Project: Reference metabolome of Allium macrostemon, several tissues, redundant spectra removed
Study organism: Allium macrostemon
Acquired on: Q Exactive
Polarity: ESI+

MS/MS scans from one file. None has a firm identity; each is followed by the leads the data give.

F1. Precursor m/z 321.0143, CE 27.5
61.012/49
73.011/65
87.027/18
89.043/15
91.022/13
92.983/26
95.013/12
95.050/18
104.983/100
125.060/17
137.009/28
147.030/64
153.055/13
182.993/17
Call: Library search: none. Formula: undetermined. By mass alone: 95.050 C6H7O+.

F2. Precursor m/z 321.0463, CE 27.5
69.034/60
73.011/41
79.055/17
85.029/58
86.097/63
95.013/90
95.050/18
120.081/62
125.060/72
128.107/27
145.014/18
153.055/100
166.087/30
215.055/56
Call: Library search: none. Formula: undetermined. Mass differences fit C6H8O6 to 145.014. By mass alone: 120.081 C8H10N+, 95.013 C5H3O2+. Possible markers: 120.081 (phenylalanine immonium).

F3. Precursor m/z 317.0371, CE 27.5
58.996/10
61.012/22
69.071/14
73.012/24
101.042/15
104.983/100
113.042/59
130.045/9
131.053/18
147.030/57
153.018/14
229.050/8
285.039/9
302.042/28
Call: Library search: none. Candidate ion formulas, none certain: C10H13N4O4S2+ 0.40.

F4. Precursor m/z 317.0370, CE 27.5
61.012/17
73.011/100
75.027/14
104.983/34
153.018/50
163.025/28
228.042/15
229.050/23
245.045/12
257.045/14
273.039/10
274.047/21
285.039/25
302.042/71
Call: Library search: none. Formula: undetermined.

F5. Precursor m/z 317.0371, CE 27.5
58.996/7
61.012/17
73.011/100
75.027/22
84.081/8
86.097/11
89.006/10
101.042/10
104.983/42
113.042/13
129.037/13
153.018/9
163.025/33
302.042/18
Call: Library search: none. Formula: undetermined. By mass alone: 84.081 C5H10N+.

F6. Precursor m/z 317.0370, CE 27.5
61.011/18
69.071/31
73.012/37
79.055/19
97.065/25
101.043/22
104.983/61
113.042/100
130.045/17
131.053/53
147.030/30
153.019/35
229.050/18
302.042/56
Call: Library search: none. Formula: undetermined.

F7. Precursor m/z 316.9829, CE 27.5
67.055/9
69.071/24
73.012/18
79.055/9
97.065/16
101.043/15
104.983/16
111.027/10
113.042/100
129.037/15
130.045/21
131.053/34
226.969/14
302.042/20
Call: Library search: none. Formula: undetermined. By mass alone: 97.065 C6H9O+.

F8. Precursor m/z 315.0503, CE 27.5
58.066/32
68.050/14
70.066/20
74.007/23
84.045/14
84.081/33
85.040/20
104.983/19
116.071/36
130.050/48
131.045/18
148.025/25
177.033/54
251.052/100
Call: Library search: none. Formula: undetermined. By mass alone: 130.050 C5H8NO3+, 116.071 C5H10NO2+, 84.045 C4H6NO+.
